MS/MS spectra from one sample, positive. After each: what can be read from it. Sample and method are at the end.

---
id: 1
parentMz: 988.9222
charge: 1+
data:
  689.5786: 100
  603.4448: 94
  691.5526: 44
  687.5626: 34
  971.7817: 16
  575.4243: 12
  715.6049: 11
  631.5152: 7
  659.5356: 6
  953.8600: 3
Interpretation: Composition C63H122NO6+; not identified further. This scan alone may not settle the call. Much of the strong signal is not assigned to this ion. Retention 1783 s.

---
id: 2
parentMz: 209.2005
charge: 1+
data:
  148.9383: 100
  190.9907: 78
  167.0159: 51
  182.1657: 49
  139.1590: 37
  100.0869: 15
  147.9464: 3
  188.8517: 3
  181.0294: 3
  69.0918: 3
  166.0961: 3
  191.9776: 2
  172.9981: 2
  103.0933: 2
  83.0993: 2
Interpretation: Composition C13H25N2+; not identified further. This scan alone may not settle the call. Much of the strong signal is not assigned to this ion. Retention 1774 s.

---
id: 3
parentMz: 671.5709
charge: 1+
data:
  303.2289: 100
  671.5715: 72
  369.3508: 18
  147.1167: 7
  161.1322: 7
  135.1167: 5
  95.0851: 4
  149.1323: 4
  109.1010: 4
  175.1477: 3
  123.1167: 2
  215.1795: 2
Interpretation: Tentatively the lipid CE 18:2 (C45H76O2, [M+Na]+). Retention 1763 s.
Assigned peaks: 671.5715 precursor; 369.3508 C27H45+; 303.2289 C18H32NaO2+; 161.1322 C12H17+; 147.1167 C11H15+; 135.1167 C10H15+

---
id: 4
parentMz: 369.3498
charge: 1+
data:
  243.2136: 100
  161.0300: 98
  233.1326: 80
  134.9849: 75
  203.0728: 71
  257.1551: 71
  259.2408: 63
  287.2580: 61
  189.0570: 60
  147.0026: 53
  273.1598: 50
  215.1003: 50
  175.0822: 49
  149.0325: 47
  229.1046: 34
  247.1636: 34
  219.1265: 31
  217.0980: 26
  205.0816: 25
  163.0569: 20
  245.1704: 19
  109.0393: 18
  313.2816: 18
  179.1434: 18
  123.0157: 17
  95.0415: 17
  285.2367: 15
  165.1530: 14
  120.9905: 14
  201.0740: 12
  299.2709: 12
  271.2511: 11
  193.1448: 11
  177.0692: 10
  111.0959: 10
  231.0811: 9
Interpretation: Composition C27H45+; not identified further. This scan alone may not settle the call. Much of the strong signal is not assigned to this ion. Retention 1777 s.

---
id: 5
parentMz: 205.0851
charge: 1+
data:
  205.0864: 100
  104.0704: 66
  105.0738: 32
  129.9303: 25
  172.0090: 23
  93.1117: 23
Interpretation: Best ion formula, uncertain: C12H13O3+. This scan alone may not settle the call. Retention 1823 s.

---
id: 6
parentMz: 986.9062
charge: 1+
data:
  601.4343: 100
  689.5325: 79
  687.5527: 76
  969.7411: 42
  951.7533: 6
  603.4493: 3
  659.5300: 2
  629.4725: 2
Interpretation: Best ion formula, uncertain: C63H120NO6+. Much of the strong signal is not assigned to this ion. Retention 1755 s.

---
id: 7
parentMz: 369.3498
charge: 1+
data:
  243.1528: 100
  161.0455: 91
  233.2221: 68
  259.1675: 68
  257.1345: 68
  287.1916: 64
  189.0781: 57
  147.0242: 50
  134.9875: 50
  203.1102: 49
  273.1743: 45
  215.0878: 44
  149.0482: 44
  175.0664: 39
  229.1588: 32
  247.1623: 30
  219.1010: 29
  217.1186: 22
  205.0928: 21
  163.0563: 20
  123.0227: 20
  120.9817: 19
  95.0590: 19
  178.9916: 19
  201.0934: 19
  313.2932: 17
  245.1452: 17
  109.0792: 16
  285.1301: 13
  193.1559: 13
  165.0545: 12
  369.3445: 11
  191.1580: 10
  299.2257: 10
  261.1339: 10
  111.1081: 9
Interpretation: Composition C27H45+; not identified further. This scan alone may not settle the call. Much of the strong signal is not assigned to this ion. Retention 1815 s.

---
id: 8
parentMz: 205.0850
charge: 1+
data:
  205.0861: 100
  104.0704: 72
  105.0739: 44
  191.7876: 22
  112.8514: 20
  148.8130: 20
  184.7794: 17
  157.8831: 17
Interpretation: Best ion formula, uncertain: C12H13O3+. This scan alone may not settle the call. Retention 1768 s.

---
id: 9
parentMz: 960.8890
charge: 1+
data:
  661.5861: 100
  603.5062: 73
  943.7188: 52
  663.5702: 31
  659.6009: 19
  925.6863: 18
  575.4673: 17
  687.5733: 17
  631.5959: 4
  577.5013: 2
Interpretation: Composition C61H118NO6+; not identified further. This scan alone may not settle the call. Much of the strong signal is not assigned to this ion. Retention 1752 s.

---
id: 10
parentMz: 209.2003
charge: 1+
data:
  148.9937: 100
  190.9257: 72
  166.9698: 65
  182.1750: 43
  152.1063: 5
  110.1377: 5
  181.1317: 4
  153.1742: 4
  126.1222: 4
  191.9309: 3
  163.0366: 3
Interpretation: Composition C13H25N2+; not identified further. This scan alone may not settle the call. Much of the strong signal is not assigned to this ion. Retention 1746 s.

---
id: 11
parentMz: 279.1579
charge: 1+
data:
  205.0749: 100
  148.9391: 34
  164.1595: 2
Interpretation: Composition C16H23O4+; not identified further. This scan alone may not settle the call. Much of the strong signal is not assigned to this ion. Retention 1842 s.

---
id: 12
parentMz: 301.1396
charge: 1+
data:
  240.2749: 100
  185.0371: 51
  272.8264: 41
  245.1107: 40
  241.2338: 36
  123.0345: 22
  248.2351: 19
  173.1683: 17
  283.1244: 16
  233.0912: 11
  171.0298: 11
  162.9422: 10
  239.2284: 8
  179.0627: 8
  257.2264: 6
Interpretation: Best ion formula, uncertain: C16H22NaO4+. This scan alone may not settle the call. Retention 1837 s.

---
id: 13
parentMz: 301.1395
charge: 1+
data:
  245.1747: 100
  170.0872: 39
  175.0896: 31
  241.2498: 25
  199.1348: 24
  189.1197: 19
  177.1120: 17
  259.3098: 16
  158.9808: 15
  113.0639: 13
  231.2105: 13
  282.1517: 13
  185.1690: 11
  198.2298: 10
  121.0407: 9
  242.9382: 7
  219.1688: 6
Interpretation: Best ion formula, uncertain: C16H22NaO4+. This scan alone may not settle the call. Retention 1759 s.

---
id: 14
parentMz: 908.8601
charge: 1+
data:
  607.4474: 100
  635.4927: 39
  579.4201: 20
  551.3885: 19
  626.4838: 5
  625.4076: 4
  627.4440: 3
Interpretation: Composition C57H114NO6+; not identified further. This scan alone may not settle the call. Much of the strong signal is not assigned to this ion. Retention 1757 s.

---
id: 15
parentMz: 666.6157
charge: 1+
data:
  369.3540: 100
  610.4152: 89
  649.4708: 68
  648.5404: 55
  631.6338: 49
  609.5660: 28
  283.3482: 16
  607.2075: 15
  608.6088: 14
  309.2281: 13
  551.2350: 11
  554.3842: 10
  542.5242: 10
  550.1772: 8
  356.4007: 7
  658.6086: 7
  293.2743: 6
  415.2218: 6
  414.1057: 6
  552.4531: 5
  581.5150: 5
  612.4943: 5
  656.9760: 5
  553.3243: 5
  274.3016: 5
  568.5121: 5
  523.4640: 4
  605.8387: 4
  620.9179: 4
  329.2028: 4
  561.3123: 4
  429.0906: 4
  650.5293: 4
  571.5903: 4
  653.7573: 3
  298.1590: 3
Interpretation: Best ion formula, uncertain: C45H80NO2+. Much of the strong signal is not assigned to this ion. Retention 1765 s.

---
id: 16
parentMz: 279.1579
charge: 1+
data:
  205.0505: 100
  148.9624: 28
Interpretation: Best ion formula, uncertain: C16H23O4+. Much of the strong signal is not assigned to this ion. Retention 1785 s.

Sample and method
Source: Homo sapiens
Acquired on: LTQ Velos ETD
Sample: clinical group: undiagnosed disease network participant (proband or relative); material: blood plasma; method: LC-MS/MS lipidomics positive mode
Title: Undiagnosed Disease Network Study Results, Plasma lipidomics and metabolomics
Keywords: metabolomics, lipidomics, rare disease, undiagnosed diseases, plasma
